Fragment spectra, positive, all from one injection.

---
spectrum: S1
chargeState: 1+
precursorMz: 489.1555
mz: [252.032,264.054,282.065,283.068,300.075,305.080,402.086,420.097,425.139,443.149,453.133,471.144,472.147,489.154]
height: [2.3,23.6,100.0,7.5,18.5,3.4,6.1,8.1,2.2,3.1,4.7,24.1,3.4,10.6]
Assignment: Formula: undetermined. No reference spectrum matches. Retention time: 2.0 min.

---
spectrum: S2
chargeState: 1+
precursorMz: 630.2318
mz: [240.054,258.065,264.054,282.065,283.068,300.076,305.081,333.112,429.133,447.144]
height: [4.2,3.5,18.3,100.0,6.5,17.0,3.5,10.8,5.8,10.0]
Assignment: Candidate ion formulas, none certain: C33H37NNaO10+ 0.33. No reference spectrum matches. Retention time: 2.0 min.

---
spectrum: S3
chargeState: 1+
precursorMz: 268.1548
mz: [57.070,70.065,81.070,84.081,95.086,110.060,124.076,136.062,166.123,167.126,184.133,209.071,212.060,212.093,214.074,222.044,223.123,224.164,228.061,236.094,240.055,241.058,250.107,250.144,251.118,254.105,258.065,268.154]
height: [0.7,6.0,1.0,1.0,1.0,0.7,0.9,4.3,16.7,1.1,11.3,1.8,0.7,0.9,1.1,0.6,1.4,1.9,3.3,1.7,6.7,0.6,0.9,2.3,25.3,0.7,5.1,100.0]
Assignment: Best ion formula, uncertain: C14H22NO4+. This ion alone may not settle the call. Retention time: 2.0 min.

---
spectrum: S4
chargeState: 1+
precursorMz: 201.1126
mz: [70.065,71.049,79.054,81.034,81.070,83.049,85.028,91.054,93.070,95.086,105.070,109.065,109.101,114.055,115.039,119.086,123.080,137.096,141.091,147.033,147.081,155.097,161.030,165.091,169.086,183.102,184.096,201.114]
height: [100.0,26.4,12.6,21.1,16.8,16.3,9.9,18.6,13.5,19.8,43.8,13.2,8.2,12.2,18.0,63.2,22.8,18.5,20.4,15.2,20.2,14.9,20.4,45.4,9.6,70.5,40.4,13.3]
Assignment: Mass differences fit H2O to 183.102, 2 H2O to 165.091, 3 H2O to 147.081, C2H4O2 to 141.091. Low-mass fragments fit 169.086 C9H13O3+, 141.091 C8H13O2+, 137.096 C9H13O+, 123.080 C8H11O+, 115.039 C5H7O3+, 109.101 C8H13+, 109.065 C7H9O+, 95.086 C7H11+, 93.070 C7H9+, 85.028 C4H5O2+, 83.049 C5H7O+, 81.070 C6H9+, 81.034 C5H5O+, 79.054 C6H7+, 71.049 C4H7O+, 70.065 C4H8N+. Formula: undetermined. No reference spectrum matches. Retention time: 2.0 min.

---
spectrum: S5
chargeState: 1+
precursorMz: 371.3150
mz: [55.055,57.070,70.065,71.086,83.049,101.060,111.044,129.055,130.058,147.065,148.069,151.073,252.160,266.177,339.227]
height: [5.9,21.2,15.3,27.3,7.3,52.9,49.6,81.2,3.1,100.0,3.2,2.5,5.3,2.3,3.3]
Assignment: Low-mass fragments fit 147.065 C6H11O4+, 129.055 C6H9O3+, 111.044 C6H7O2+, 101.060 C5H9O2+, 83.049 C5H7O+, 71.086 C5H11+, 70.065 C4H8N+, 57.070 C4H9+, 55.055 C4H7+. Formula: undetermined. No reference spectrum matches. Retention time: 2.0 min.

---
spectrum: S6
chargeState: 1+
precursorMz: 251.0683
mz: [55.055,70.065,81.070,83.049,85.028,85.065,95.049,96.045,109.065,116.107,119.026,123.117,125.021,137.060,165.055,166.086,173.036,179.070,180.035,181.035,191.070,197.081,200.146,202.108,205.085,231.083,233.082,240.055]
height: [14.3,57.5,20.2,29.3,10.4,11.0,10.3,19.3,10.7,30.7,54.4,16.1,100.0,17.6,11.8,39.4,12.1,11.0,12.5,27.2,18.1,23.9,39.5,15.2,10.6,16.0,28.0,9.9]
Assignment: Mass differences fit C5H8O4 to 119.026. Low-mass fragments fit 137.060 C8H9O2+, 116.107 C6H14NO+, 109.065 C7H9O+, 96.045 C5H6NO+, 95.049 C6H7O+, 85.065 C5H9O+, 85.028 C4H5O2+, 83.049 C5H7O+, 81.070 C6H9+, 70.065 C4H8N+, 55.055 C4H7+. Formula: undetermined. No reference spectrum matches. Retention time: 2.0 min.

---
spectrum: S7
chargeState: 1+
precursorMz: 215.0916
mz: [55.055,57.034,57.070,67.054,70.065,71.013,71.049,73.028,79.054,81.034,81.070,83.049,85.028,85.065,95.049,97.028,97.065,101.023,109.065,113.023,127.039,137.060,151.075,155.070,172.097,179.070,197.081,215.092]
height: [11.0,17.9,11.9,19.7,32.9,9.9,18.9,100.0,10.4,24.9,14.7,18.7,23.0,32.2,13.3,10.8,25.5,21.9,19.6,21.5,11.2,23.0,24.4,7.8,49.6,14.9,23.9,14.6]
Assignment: Mass differences fit H2O to 197.081, 2 H2O to 179.070, CH2O2 + H2O to 151.075, C5H8O4 to 83.049. Low-mass fragments fit 155.070 C8H11O3+, 137.060 C8H9O2+, 127.039 C6H7O3+, 113.023 C5H5O3+, 109.065 C7H9O+, 101.023 C4H5O3+, 97.065 C6H9O+, 97.028 C5H5O2+, 95.049 C6H7O+, 85.065 C5H9O+, 85.028 C4H5O2+, 83.049 C5H7O+, 81.070 C6H9+, 81.034 C5H5O+, 79.054 C6H7+, 73.028 C3H5O2+, 71.049 C4H7O+, 71.013 C3H3O2+, 70.065 C4H8N+, 67.054 C5H7+, 57.070 C4H9+, 57.034 C3H5O+, 55.055 C4H7+. Formula: undetermined. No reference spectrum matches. Retention time: 2.0 min.

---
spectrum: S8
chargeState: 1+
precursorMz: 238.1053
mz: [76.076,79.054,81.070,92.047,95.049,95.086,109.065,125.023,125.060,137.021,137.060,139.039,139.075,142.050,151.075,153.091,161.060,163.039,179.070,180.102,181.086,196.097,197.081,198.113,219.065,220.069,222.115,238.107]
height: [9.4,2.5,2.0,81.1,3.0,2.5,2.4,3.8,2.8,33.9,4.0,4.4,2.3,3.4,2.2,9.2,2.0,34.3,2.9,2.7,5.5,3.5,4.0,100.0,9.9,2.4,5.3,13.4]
ann: ["C3H10NO+",null,null,"C4H7NNa+",null,null,null,null,null,"C5H6NaO3+",null,"C7H7O3+ (loss of C3H10NNaO)",null,null,null,"C9H13O2+ (loss of CH4NNaO2)",null,null,null,null,"C10H13O3+ (loss of H4NNaO)",null,null,"C10H16NO3+ (loss of HNaO)",null,null,null,"C10H17NNaO4+ precursor"]
Assignment: Best ion formula, uncertain: C10H17NNaO4+. Confidence 0.63. Retention time: 2.1 min.

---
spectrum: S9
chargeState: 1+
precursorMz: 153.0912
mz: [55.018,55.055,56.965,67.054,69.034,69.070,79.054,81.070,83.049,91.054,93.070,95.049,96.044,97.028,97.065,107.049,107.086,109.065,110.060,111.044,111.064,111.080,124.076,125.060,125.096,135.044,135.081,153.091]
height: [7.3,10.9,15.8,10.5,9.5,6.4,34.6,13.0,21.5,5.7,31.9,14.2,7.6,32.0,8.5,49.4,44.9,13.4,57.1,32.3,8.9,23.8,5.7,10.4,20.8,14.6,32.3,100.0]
ann: ["C3H3O+ (loss of C6H10O)","C4H7+ (loss of C5H6O2)",null,"C5H7+ (loss of C4H6O2)","C4H5O+ (loss of C5H8O)","C5H9+ (loss of C4H4O2)","C6H7+ (loss of C3H6O2)","C6H9+ (loss of C3H4O2)","C5H7O+ (loss of C4H6O)","C7H7+ (loss of C2H6O2)","C7H9+ (loss of C2H4O2)","C6H7O+ (loss of C3H6O)",null,"C5H5O2+ (loss of C4H8)","C6H9O+ (loss of C3H4O)","C7H7O+ (loss of C2H6O)","C8H11+ (loss of CH2O2)","C7H9O+ (loss of C2H4O)",null,"C6H7O2+ (loss of C3H6)",null,"C7H11O+ (loss of C2H2O)",null,"C7H9O2+ (loss of C2H4)","C8H13O+ (loss of CO)",null,"C9H11O+ (loss of H2O)","C9H13O2+ precursor"]
Assignment: Composition C9H13O2+; not identified further. Confidence 1.00. Retention time: 2.1 min.

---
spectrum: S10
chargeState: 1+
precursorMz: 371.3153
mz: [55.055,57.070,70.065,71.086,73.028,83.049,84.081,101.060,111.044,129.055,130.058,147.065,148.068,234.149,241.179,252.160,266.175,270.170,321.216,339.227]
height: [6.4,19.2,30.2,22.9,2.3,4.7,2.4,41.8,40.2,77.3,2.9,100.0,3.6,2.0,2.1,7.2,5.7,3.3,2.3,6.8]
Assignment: Low-mass fragments fit 147.065 C6H11O4+, 129.055 C6H9O3+, 111.044 C6H7O2+, 101.060 C5H9O2+, 71.086 C5H11+, 70.065 C4H8N+, 57.070 C4H9+, 55.055 C4H7+. Formula: undetermined. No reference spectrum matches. Retention time: 2.2 min.

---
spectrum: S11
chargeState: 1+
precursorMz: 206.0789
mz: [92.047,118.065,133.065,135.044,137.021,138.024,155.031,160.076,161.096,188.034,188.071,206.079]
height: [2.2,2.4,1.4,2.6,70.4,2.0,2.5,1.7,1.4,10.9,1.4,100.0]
ann: [null,null,null,null,"C5H6NaO3+ (loss of C4H7N)",null,null,null,null,null,null,"C9H13NNaO3+ precursor"]
Assignment: C9H13NNaO3+; most likely C9H13NO3 as [M+Na]+. No structure assigned. Confidence 0.73. Retention time: 2.3 min.

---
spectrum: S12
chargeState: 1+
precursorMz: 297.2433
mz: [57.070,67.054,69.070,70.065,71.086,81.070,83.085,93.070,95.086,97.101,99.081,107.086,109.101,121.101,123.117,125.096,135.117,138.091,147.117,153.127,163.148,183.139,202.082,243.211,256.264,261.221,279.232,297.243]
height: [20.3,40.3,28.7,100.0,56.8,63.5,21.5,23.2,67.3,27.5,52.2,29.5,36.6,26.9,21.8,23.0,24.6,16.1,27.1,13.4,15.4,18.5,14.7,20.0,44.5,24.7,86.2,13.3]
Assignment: Mass differences fit H2O to 279.232, 2 H2O to 261.221, 3 H2O to 243.211. Low-mass fragments fit 163.148 C12H19+, 153.127 C10H17O+, 135.117 C10H15+, 125.096 C8H13O+, 123.117 C9H15+, 121.101 C9H13+, 109.101 C8H13+, 107.086 C8H11+, 99.081 C6H11O+, 97.101 C7H13+, 95.086 C7H11+, 93.070 C7H9+, 83.085 C6H11+, 81.070 C6H9+, 71.086 C5H11+, 70.065 C4H8N+, 69.070 C5H9+, 67.054 C5H7+, 57.070 C4H9+. Formula: undetermined. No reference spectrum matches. Retention time: 2.3 min.

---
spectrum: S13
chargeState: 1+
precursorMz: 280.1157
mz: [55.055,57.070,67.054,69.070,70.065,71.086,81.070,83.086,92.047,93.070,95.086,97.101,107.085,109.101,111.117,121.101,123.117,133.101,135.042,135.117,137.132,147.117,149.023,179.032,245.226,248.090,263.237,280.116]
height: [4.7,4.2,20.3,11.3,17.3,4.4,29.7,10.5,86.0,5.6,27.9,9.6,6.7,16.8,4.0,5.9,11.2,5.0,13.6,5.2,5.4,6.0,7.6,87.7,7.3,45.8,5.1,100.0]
ann: ["C4H7+","C4H9+","C5H7+","C5H9+","C4H8N+","C5H11+","C6H9+","C6H11+","C4H7NNa+","C7H9+","C7H11+","C7H13+","C8H11+","C8H13+","C8H15+","C9H13+","C9H15+","C10H13+","C6H8NaO2+","C10H15+","C10H17+","C11H15+","C8H5O3+","C7H8NaO4+",null,"C11H15NNaO4+ (loss of CH4O)",null,"C12H19NNaO5+ precursor"]
Assignment: Best ion formula, uncertain: C12H19NNaO5+. This ion alone may not settle the call. Confidence 0.89. Retention time: 2.4 min.

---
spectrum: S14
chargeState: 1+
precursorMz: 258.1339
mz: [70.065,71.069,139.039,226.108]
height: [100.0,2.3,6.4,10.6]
ann: ["C4H8N+",null,"C7H7O3+","C11H16NO4+ (loss of CH4O)"]
Assignment: C12H20NO5+; most likely C12H19NO5 as [M+H]+. No structure assigned. Confidence 0.71. Retention time: 2.4 min.

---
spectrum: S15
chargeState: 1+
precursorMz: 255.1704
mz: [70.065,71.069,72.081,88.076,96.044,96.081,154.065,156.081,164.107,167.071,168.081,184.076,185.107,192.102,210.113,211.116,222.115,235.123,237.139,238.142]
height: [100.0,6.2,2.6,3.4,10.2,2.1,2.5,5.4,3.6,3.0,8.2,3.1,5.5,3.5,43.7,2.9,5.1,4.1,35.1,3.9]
ann: ["C4H8N+",null,null,null,"C5H6NO+",null,null,"C11H10N+ (loss of C2H13NO3)",null,null,null,null,"C12H13N2+ (loss of CH10O3)",null,"C11H16NO3+ (loss of C2H7N)",null,null,null,null,null]
Assignment: C13H23N2O3+; most likely C13H19NO3 as [M+NH4]+. No structure assigned. Confidence 0.77. Retention time: 2.4 min.

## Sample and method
Organism listed for the study: Alternaria
Acquired on: Q Exactive
Sample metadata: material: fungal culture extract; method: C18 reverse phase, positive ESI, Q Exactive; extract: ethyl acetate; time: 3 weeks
Dataset: Chemical and Genetic Fungal Diversity
Keywords: LCMS, ALTERNARIA
Accession: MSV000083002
